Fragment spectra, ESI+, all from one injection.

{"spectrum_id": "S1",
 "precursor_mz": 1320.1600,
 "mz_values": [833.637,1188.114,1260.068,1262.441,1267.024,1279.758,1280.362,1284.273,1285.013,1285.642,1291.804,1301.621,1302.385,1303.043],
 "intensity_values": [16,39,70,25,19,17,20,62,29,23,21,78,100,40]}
Composition C90H152NaO4+; not identified further. Another ion of the same compound would help confirm this. Retention 28.4 min.

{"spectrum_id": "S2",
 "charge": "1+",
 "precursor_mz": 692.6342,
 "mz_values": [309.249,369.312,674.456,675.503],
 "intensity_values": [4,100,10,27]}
Ion formula probably C47H82NO2+. A better scan would help confirm this. Retention 28.4 min.

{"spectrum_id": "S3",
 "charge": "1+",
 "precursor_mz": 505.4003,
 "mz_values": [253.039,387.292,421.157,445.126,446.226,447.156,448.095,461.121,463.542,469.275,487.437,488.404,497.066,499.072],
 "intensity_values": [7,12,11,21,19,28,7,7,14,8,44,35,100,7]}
Ion formula probably C30H53N2O4+. A better scan would help confirm this. Retention 28.5 min.

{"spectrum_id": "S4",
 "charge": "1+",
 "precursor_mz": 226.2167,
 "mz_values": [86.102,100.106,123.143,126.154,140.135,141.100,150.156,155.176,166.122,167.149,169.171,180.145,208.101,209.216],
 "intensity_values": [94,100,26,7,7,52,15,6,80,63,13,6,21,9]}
Ion formula probably C14H28NO+. A better scan would help confirm this. Much of the strong signal is not assigned to this ion. Retention 28.6 min.

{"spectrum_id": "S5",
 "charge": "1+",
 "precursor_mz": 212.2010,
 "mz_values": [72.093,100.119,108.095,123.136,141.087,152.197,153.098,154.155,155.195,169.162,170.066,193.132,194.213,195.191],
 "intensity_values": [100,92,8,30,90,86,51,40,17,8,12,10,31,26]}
Ion formula probably C13H26NO+. Much of the strong signal is not assigned to this ion. Retention 28.6 min.

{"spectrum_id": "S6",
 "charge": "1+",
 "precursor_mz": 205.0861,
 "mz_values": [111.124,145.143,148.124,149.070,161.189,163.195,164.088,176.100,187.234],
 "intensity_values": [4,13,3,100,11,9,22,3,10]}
Ion formula probably C12H13O3+. A better scan would help confirm this. Much of the strong signal is not assigned to this ion. Retention 28.9 min.

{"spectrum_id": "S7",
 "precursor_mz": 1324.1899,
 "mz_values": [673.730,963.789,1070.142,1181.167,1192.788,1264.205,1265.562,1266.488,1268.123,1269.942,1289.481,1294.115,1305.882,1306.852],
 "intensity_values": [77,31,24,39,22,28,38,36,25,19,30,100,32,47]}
Composition C90H156NaO4+; not identified further. Another ion of the same compound would help confirm this. Retention 28.9 min.

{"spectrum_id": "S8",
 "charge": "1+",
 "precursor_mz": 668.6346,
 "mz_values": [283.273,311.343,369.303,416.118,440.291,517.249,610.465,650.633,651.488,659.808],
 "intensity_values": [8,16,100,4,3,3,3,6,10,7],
 "ann": ["","","C25H39NO+•","","","","","","",""]}
Ion formula probably C45H82NO2+. Retention 29.0 min.

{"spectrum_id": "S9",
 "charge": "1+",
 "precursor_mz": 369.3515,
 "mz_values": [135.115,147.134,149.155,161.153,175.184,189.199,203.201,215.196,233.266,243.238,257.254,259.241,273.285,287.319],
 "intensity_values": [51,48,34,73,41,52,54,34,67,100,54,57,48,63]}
Ion formula probably C27H45+. A better scan would help confirm this. Much of the strong signal is not assigned to this ion. Retention 29.1 min.

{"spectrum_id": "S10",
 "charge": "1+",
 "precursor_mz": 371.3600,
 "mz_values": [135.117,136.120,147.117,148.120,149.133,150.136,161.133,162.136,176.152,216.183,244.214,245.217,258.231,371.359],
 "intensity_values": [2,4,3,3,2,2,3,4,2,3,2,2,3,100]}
Fragments with one fitting formula: 161.133 C12H17+, 149.133 C11H17+, 147.117 C11H15+, 135.117 C10H15+. Retention 29.1 min.

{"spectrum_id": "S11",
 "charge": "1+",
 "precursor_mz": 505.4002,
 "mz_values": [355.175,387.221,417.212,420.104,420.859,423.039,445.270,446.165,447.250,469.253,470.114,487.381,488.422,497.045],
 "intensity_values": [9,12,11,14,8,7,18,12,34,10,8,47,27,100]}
Ion formula probably C30H53N2O4+. A better scan would help confirm this. Much of the strong signal is not assigned to this ion. Retention 29.2 min.

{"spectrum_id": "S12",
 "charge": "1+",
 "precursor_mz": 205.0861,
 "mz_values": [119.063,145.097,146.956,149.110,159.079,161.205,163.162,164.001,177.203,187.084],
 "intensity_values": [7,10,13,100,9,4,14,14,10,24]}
Ion formula probably C12H13O3+. A better scan would help confirm this. Much of the strong signal is not assigned to this ion. Retention 29.2 min.

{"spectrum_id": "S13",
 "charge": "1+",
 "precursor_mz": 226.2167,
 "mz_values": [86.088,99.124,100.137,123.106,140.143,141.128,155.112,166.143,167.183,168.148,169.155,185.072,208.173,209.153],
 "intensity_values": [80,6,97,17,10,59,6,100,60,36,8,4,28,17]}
Ion formula probably C14H28NO+. A better scan would help confirm this. Much of the strong signal is not assigned to this ion. Retention 29.4 min.

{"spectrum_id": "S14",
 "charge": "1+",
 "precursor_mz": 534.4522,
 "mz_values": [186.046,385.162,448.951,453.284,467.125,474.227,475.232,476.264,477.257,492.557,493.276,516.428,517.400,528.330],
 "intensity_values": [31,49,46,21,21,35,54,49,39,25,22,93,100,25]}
Ion formula probably C33H60NO4+. A better scan would help confirm this. Retention 29.5 min.

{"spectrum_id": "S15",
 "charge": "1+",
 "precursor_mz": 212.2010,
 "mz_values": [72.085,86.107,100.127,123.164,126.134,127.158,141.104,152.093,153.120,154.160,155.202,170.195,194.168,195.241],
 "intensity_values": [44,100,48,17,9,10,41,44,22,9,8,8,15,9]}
Ion formula probably C13H26NO+. A better scan would help confirm this. Much of the strong signal is not assigned to this ion. Retention 29.7 min.

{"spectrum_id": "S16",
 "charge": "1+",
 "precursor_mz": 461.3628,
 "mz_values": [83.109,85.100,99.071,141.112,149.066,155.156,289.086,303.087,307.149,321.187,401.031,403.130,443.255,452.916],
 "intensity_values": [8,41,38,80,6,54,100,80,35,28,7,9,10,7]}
Ion formula probably C29H49O4+. A better scan would help confirm this. Much of the strong signal is not assigned to this ion. Retention 29.7 min.

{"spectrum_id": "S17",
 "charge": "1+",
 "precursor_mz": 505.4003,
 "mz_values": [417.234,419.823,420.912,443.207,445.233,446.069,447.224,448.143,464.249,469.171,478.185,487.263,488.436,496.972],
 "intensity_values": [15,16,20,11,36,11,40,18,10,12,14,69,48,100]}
Ion formula probably C30H53N2O4+. A better scan would help confirm this. Retention 29.8 min.

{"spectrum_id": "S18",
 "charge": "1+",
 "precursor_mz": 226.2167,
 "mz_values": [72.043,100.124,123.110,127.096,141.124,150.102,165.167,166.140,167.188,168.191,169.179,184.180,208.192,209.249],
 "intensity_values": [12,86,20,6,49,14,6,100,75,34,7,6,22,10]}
Ion formula probably C14H28NO+. A better scan would help confirm this. Much of the strong signal is not assigned to this ion. Retention 29.8 min.

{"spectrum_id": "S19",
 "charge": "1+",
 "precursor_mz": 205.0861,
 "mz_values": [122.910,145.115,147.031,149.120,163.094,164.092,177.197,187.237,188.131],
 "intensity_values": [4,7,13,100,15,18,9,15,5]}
Ion formula probably C12H13O3+. A better scan would help confirm this. Much of the strong signal is not assigned to this ion. Retention 30.0 min.

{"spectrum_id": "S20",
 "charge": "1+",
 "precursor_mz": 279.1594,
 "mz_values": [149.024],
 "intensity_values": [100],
 "ann": ["C8H5O3+"]}
Likely formula C16H22O4 ([M+H]+, ion C16H23O4+). Likely class: Benzene and substituted derivatives. Retention 30.0 min.
Ranked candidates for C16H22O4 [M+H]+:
Dibutyl phthalate, CCCCOC(=O)c1ccccc1C(=O)OCCCC, p=0.30
Diisobutyl phthalate, CC(C)COC(=O)c1ccccc1C(=O)OCC(C)C, p=0.05
Octyl hydrogen phthalate, CCCCCCCCOC(=O)c1ccccc1C(=O)O, p=0.05
something else, p=0.60

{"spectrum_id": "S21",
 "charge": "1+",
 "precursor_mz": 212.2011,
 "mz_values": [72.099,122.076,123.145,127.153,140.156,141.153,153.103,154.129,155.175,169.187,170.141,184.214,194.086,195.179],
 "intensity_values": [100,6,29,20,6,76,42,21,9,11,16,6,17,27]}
Ion formula probably C13H26NO+. Much of the strong signal is not assigned to this ion. Retention 30.2 min.

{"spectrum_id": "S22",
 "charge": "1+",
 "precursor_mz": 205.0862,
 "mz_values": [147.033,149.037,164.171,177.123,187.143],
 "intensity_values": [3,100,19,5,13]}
Composition C12H13O3+; not identified further. A better scan would help confirm this. Much of the strong signal is not assigned to this ion. Retention 30.4 min.

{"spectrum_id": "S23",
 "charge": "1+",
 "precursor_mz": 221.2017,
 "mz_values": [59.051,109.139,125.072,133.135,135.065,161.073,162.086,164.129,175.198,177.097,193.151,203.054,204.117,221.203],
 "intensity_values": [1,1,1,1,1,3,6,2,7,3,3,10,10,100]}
Not annotated. Retention 30.6 min.

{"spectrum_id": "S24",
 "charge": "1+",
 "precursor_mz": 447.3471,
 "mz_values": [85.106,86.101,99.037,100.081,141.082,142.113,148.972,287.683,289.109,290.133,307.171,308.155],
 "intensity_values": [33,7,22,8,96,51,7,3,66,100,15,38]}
Ion formula probably C28H47O4+. A better scan would help confirm this. Much of the strong signal is not assigned to this ion. Retention 30.8 min.

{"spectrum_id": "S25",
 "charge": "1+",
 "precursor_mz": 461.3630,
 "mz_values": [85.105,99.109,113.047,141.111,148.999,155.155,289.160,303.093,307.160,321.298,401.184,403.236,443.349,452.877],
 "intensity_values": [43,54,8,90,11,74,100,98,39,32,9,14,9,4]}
Ion formula probably C29H49O4+. Another ion of the same compound would help confirm this. Much of the strong signal is not assigned to this ion. Retention 30.8 min.

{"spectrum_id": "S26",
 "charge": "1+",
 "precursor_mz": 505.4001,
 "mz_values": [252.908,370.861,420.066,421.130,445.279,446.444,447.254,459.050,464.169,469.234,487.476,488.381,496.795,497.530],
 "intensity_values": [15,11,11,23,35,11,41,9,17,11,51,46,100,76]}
Ion formula probably C30H53N2O4+. A better scan would help confirm this. Much of the strong signal is not assigned to this ion. Retention 30.9 min.

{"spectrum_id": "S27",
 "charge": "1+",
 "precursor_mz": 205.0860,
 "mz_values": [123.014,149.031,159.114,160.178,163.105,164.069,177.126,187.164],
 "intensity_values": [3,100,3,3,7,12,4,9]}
Ion formula probably C12H13O3+. A better scan would help confirm this. Much of the strong signal is not assigned to this ion. Retention 30.9 min.

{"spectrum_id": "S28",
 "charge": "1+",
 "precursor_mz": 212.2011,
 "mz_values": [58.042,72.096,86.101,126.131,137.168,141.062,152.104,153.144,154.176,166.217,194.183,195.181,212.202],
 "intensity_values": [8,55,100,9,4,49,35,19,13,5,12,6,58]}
Ion formula probably C13H26NO+. A better scan would help confirm this. Much of the strong signal is not assigned to this ion. Retention 31.0 min.

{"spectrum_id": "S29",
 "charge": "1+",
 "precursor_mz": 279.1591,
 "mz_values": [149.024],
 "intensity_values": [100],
 "ann": ["C8H5O3+"]}
Likely formula C16H22O4 ([M+H]+, ion C16H23O4+). Likely class: Benzene and substituted derivatives. Retention 31.2 min.
Ranked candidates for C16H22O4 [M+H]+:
Diisobutyl phthalate, CC(C)COC(=O)c1ccccc1C(=O)OCC(C)C, p=0.30
Dibutyl phthalate, CCCCOC(=O)c1ccccc1C(=O)OCCCC, p=0.06
Octyl hydrogen phthalate, CCCCCCCCOC(=O)c1ccccc1C(=O)O, p=0.06
something else, p=0.58

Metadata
Organism or sample type: Homo sapiens
MS platform: LTQ Velos ETD
Method: lipidomics LC-MS/MS positive mode
Clinical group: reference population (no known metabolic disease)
Material: cerebrospinal fluid
Data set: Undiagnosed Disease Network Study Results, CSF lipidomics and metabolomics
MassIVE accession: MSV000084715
